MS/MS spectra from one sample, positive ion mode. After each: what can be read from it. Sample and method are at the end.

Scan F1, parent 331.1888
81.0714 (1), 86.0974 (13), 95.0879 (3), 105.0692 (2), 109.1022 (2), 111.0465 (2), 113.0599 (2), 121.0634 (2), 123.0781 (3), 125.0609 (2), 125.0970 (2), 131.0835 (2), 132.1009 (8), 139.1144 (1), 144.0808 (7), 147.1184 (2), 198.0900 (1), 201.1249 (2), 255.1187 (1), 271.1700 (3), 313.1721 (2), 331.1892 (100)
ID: By mass alone: 125.0970 C8H13O+, 113.0599 C6H9O2+, 109.1022 C8H13+. Retention time: 3.9 min.

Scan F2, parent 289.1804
97.0655 (13, C6H9O+), 105.0694 (23, C8H9+), 117.0675 (14), 119.0860 (19, C9H11+), 121.1021 (15, C9H13+), 123.0818 (14, C8H11O+), 131.0854 (23, C10H11+), 143.0853 (54, C11H11+), 144.0910 (19), 145.1006 (24), 157.1008 (34), 159.1175 (100, C12H15+), 160.1228 (19), 169.1014 (30, C13H13+), 171.1160 (24), 183.1156 (25), 185.1340 (96, C14H17+), 186.1357 (21), 211.1500 (49, C16H19+ loss of C2H6O3), 229.1588 (18, C16H21O+ loss of C2H4O2), 242.2475 (19), 253.1576 (14)
ID: Ion formula probably C18H25O3+. Another ion of the same compound would help confirm this. (p = 0.73). Retention time: 4.1 min.

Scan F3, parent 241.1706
84.0806 (8, C5H10N+), 97.0659 (7), 119.0849 (10), 123.0812 (11), 128.0591 (5), 129.0711 (6, C10H9+), 130.0675 (6), 141.0748 (6), 154.0654 (49, C11H8N+ loss of C5H13N), 155.0739 (23, C11H9N+•), 156.0791 (9), 167.0742 (27, C12H9N+•), 168.0813 (56, C12H10N+ loss of C4H11N), 170.0956 (24), 171.1009 (6), 180.1031 (5), 181.0905 (16), 182.0981 (16, C13H12N+ loss of C3H9N), 195.1068 (13), 210.1281 (61, C15H16N+ loss of CH5N), 211.1306 (4), 241.1704 (100, C16H21N2+ (precursor))
ID: Tentatively Festuclavine, CC1CC2c3cccc4[nH]cc(c34)CC2N(C)C1 (C16H20N2, [M+H]+). (p = 0.54). Retention time: 2.9 min.
Possible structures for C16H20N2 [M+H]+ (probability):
  Festuclavine, CC1CC2c3cccc4[nH]cc(c34)CC2N(C)C1 0.54
  CNC1C(C)CC2Cc3c[nH]c4cccc(c34)C21 (in silico) 0.03
  none of these 0.43

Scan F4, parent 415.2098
81.0688 (6), 107.0843 (12), 109.0656 (6, C7H9O+), 119.0856 (19, C9H11+), 121.1013 (8, C9H13+), 123.0465 (8), 123.0792 (14, C6H12NaO+), 124.0390 (44), 125.0254 (6), 132.0902 (6), 140.0355 (16), 147.1148 (6), 159.1208 (8), 169.0900 (7), 170.0441 (7), 173.1293 (8), 188.0551 (20), 196.1008 (8), 209.0800 (20, C9H14NaO4+), 313.1786 (100, C18H26NaO3+), 314.1812 (26), 415.2091 (42, C22H32NaO6+ (precursor))
ID: Ion formula probably C22H32NaO6+. (p = 0.80). Retention time: 4.4 min.

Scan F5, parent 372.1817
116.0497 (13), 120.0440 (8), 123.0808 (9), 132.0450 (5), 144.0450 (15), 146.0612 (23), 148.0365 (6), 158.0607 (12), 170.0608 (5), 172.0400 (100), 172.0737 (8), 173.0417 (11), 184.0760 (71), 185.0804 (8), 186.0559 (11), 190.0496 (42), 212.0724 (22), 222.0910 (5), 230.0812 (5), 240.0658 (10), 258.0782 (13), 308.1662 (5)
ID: By mass alone: 123.0808 C8H11O+, 116.0497 C8H6N+. Retention time: 4.5 min.

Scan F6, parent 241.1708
84.0815 (3, C5H10N+), 129.0701 (2, C10H9+), 130.0658 (7, C9H8N+), 141.0710 (4, C11H9+), 143.0852 (3), 154.0657 (46, C11H8N+ loss of C5H13N), 155.0724 (21), 156.0806 (9, C11H10N+ loss of C5H11N), 167.0738 (20, C12H9N+•), 168.0811 (37, C12H10N+ loss of C4H11N), 169.0871 (7), 170.0968 (16, C12H12N+ loss of C4H9N), 171.0994 (2), 180.0815 (5), 181.0891 (12, C13H11N+•), 182.0967 (12, C13H12N+ loss of C3H9N), 183.1015 (2), 194.0975 (2), 195.1050 (9, C14H13N+•), 210.1287 (37, C15H16N+ loss of CH5N), 211.1312 (5), 241.1710 (100, C16H21N2+ (precursor))
ID: Tentatively Festuclavine, CC1CC2c3cccc4[nH]cc(c34)CC2N(C)C1 (C16H20N2, [M+H]+). (p = 0.55). Retention time: 2.8 min.
Possible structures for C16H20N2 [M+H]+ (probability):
  Festuclavine, CC1CC2c3cccc4[nH]cc(c34)CC2N(C)C1 0.55
  CNC1C(C)CC2Cc3c[nH]c4cccc(c34)C21 (in silico) 0.03
  none of these 0.42

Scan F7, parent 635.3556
329.1737 (100, C18H26NaO4+), 330.1769 (19), 331.1878 (12)
ID: Ion formula probably C36H52NaO8+. (p = 0.64). Retention time: 3.8 min.

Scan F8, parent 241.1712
84.0810 (4, C5H10N+), 91.0559 (4), 97.0652 (8), 123.0820 (6), 128.0627 (4), 130.0659 (5, C9H8N+), 141.0713 (9, C11H9+), 154.0654 (49, C11H8N+ loss of C5H13N), 155.0726 (21), 156.0815 (10, C11H10N+ loss of C5H11N), 167.0741 (21, C12H9N+•), 168.0811 (42, C12H10N+ loss of C4H11N), 169.0885 (14, C12H11N+•), 170.0968 (20, C12H12N+ loss of C4H9N), 178.0779 (4), 181.0884 (10), 182.0973 (12, C13H12N+ loss of C3H9N), 194.0974 (5), 195.1080 (7), 210.1273 (37), 211.1336 (4), 241.1712 (100, C16H21N2+ (precursor))
ID: Tentatively Festuclavine, CC1CC2c3cccc4[nH]cc(c34)CC2N(C)C1 (C16H20N2, [M+H]+). (p = 0.55). Retention time: 2.9 min.
Possible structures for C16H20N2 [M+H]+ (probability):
  Festuclavine, CC1CC2c3cccc4[nH]cc(c34)CC2N(C)C1 0.55
  CNC1C(C)CC2Cc3c[nH]c4cccc(c34)C21 (in silico) 0.03
  none of these 0.42

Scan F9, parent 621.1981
120.0450 (13, C7H6NO+), 132.0446 (4, C8H6NO+), 146.0240 (73), 147.0268 (6), 177.0666 (100, C9H9N2O2+), 178.0693 (14), 224.0709 (5, C14H10NO2+), 226.0878 (7, C14H12NO2+), 252.0664 (18, C15H10NO3+), 253.0701 (3), 254.0822 (5, C15H12NO3+), 265.0982 (4), 267.1143 (5, C16H15N2O2+), 280.0623 (13, C16H10NO4+), 283.1096 (9, C16H15N2O3+), 311.1036 (79, C17H15N2O4+), 312.1061 (14), 393.9724 (4), 475.9936 (3), 477.9895 (6), 540.0046 (17), 558.0175 (6)
ID: Ion formula probably C34H29N4O8+. (p = 0.75). Retention time: 3.1 min.

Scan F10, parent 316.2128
81.0717 (6), 85.0657 (5, C5H9O+), 97.9930 (4), 99.0444 (21, C5H7O2+), 99.0785 (4), 102.0910 (13, C5H12NO+), 105.0335 (25, C7H5O+), 115.0398 (26, C5H7O3+), 126.0557 (4, C6H8NO2+), 129.0551 (5, C6H9O3+), 139.0078 (5), 144.0639 (5), 149.0591 (23), 149.1353 (4), 157.0170 (4), 159.0651 (58, C7H11O4+), 176.0928 (32, C7H14NO4+), 216.1235 (100, C10H18NO4+), 217.1265 (13), 259.1270 (4), 316.2138 (37, C16H30NO5+ (precursor))
ID: Tentatively COC(=O)CCC(=O)OCCN1C(C)(C)CC(O)CC1(C)C (C16H29NO5, [M+H]+). (p = 0.52). Retention time: 1.6 min.
Possible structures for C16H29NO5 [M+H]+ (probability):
  COC(=O)CCC(=O)OCCN1C(C)(C)CC(O)CC1(C)C 0.52
  C=C(CC(=O)OC)OOCCN1C(C)(C)CC(O)CC1(C)C 0.06
  COC(=O)CCC(=O)OCCN1C(C)(C)CCC(O)C1(C)C 0.03
  none of these 0.39

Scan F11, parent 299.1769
111.0819 (6, C7H11O+), 123.0817 (16, C8H11O+), 137.0962 (12, C9H13O+), 139.0760 (8, C8H11O2+), 153.0180 (6), 154.0649 (9, C11H8N+), 157.0782 (8), 159.0838 (7), 161.1382 (7), 167.0742 (7, C12H9N+•), 168.0813 (12, C12H10N+), 181.1016 (8, C14H13+), 183.0899 (17), 193.0888 (8, C14H11N+•), 194.0912 (6), 196.1115 (14), 197.1123 (10), 198.1273 (8), 208.1130 (39, C15H14N+ loss of C3H9NO2), 223.0935 (9), 239.1584 (17), 299.1768 (100, C18H23N2O2+ (precursor))
ID: Ion formula probably C18H23N2O2+. Class: Ergoline and derivatives. (p = 0.83). Retention time: 2.9 min.

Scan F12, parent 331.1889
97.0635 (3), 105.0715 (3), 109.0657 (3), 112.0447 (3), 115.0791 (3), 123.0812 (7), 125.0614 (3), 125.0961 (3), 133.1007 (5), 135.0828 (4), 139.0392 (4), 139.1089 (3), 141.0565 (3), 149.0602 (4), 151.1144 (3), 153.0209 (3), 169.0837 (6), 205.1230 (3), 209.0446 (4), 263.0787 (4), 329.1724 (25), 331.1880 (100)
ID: Ion formula probably C18H28NaO4+. Retention time: 3.8 min.

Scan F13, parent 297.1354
107.0862 (8, C8H11+), 117.0701 (5, C9H9+), 123.0875 (10), 131.0862 (7, C10H11+), 132.0450 (33, C8H6NO+), 147.0552 (36, C8H7N2O+), 148.0592 (5), 160.0780 (10), 173.0683 (5), 175.0860 (6), 186.0691 (13, C12H10O2+•), 187.0871 (100, C11H11N2O+), 188.0910 (16), 199.0892 (6), 202.0980 (7, C11H12N3O+ loss of C5H5NO), 212.0826 (6, C12H10N3O+ loss of C4H7NO), 214.0617 (32, C11H8N3O2+ loss of C5H9N), 215.0688 (29), 252.1131 (9), 268.0962 (26, C14H12N4O2+•), 269.1010 (8), 297.1352 (78, C16H17N4O2+ (precursor))
ID: Ion formula probably C16H17N4O2+. (p = 0.70). Retention time: 3.3 min.

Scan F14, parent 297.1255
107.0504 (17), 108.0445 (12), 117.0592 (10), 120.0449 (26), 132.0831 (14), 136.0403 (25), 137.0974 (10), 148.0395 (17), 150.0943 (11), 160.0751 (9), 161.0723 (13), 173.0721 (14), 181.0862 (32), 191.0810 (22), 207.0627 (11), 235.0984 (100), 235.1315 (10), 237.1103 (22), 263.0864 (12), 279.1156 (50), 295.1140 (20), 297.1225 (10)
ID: Ion formula probably C17H17N2O3+. This scan alone may not settle the call. Retention time: 3.3 min.

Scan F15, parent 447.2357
327.1567 (18), 328.1620 (5), 345.1680 (75, C18H26NaO5+), 346.1715 (16), 447.2354 (100, C23H36NaO7+ (precursor))
ID: C23H36NaO7+; most likely C23H36O7 as [M+Na]+. No structure assigned. This scan alone may not settle the call. (p = 0.74). Retention time: 3.3 min.
Possible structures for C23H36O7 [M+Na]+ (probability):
  pravastatin, CCC(C)C(=O)OC1CC(O)C=C2C=CC(C)C(CCC(O)CC(O)CC(=O)O)C21 0.21
  CCC(C)C(=O)OC1CC=CC2=CC(O)C(C)C(CCC(O)CC(O)CC(=O)O)C21 0.05
  none of these 0.74

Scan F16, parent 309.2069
91.0548 (17, C7H7+), 93.0708 (20, C7H9+), 95.0866 (19, C7H11+), 105.0703 (36, C8H9+), 107.0858 (25, C8H11+), 117.0711 (13, C9H9+), 119.0857 (34, C9H11+), 121.1020 (16, C9H13+), 131.0858 (38, C10H11+), 133.1022 (29, C10H13+), 135.1170 (13, C10H15+), 145.1018 (63, C11H13+), 147.1176 (44, C11H15+), 157.1030 (19), 159.1173 (34, C12H15+), 161.1333 (20, C12H17+), 171.1181 (24), 187.1488 (100, C14H19+), 188.1525 (13), 189.1640 (49, C14H21+), 213.1647 (35, C16H21+ loss of C2H8O4), 273.1849 (16)
ID: The ion is C18H29O4+. This scan alone may not settle the call. (p = 0.92). Retention time: 4.0 min.

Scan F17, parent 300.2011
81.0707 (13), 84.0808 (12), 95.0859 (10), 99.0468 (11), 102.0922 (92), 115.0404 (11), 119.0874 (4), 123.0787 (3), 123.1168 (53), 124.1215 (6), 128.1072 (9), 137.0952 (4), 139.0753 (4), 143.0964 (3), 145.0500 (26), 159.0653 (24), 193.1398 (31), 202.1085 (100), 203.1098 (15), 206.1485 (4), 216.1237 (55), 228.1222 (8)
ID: Likely magnesium adduct ion: MgC12H31NO4Na+. (p = 0.56). Retention time: 2.6 min.

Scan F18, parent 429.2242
95.0870 (9), 109.1015 (8, C8H13+), 121.0633 (8, C6H10NaO+), 123.0421 (17), 123.0819 (23, C8H11O+), 123.1192 (12), 133.1007 (9), 137.0941 (12, C7H14NaO+), 145.1008 (12), 159.1173 (11, C12H15+), 161.1324 (19, C12H17+), 165.0890 (10, C8H14NaO2+), 171.1133 (10), 187.1469 (11), 189.1654 (9, C14H21+), 195.1034 (8, C11H15O3+), 237.1665 (11), 255.1707 (8), 273.1860 (15, C18H25O2+), 311.1632 (75, C18H24NaO3+), 312.1665 (24), 429.2270 (100, C23H34NaO6+ (precursor))
ID: C23H34NaO6+; most likely C23H34O6 as [M+Na]+. No structure assigned. This scan alone may not settle the call. (p = 0.76). Retention time: 4.2 min.
Possible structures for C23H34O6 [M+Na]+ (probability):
  CC(CCO)C(=O)OC1CCC=C2C=CC(C)C(CCC3CC(O)CC(=O)O3)C21 0.13
  CC(O)C(C)C(=O)OC1CCC=C2C=CC(C)C(CCC3CC(O)CC(=O)O3)C21 (in silico) 0.04
  none of these 0.83

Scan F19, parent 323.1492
91.0557 (58), 105.0706 (47, C8H9+), 117.0717 (58), 129.0705 (74, C10H9+), 133.0645 (52, C9H9O+), 143.0865 (42, C11H11+), 145.0649 (44, C10H9O+), 147.0802 (100, C10H11O+), 155.0869 (50, C12H11+), 157.0649 (82, C11H9O+), 161.0596 (47, C10H9O2+), 163.0760 (45, C10H11O2+), 171.0824 (42), 175.0755 (78, C11H11O2+), 177.0552 (50, C10H9O3+), 185.0604 (64), 189.0917 (43, C12H13O2+), 203.0737 (49), 213.1279 (43, C15H17O+), 221.0810 (53, C12H13O4+), 267.0880 (94, C13H15O6+ loss of C4H8), 281.1022 (49)
ID: Ion formula probably C17H23O6+. (p = 0.79). Retention time: 3.4 min.

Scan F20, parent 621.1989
120.0449 (13, C7H6NO+), 132.0453 (5, C8H6NO+), 146.0245 (63), 147.0275 (6), 177.0667 (100, C9H9N2O2+), 178.0696 (9), 198.0923 (3), 224.0711 (6, C14H10NO2+), 226.0875 (7, C14H12NO2+), 252.0663 (15, C15H10NO3+), 254.0810 (3), 255.1141 (4), 267.1140 (4), 280.0610 (10, C16H10NO4+), 281.1048 (4, C15H13N4O2+), 283.1093 (7, C16H15N2O3+), 311.1037 (75, C17H15N2O4+), 312.1073 (14), 321.0971 (31, C14H15N3O6+•), 322.0993 (5), 540.0070 (9)
ID: Ion formula probably C34H29N4O8+. (p = 0.75). Retention time: 3.1 min.

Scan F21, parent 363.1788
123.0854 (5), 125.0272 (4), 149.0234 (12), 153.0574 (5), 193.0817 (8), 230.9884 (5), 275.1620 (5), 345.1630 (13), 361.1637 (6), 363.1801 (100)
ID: Ion formula probably C18H28NaO6+. Retention time: 2.7 min.

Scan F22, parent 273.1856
129.0710 (13, C10H9+), 131.0857 (16, C10H11+), 141.0709 (14, C11H9+), 142.0772 (10), 143.0860 (29, C11H11+), 145.1016 (18, C11H13+), 155.0856 (27, C12H11+), 157.1021 (31, C12H13+), 159.1176 (23, C12H15+), 169.1017 (44, C13H13+), 171.1171 (22, C13H15+), 183.1173 (29, C14H15+ loss of C4H10O2), 185.1333 (26, C14H17+ loss of C4H8O2), 193.1021 (10, C15H13+ loss of C3H12O2), 197.1327 (17, C15H17+ loss of C3H8O2), 209.1331 (22, C16H17+ loss of C2H8O2), 211.1491 (100, C16H19+ loss of C2H6O2), 212.1533 (23), 225.1649 (18, C17H21+ loss of CH4O2), 235.1494 (16), 253.1601 (11), 271.1698 (11)
ID: Ion formula probably C18H25O2+. (p = 0.80). Retention time: 3.7 min.

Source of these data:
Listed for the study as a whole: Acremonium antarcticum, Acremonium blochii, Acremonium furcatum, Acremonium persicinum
Instrument: impact HD
Preparation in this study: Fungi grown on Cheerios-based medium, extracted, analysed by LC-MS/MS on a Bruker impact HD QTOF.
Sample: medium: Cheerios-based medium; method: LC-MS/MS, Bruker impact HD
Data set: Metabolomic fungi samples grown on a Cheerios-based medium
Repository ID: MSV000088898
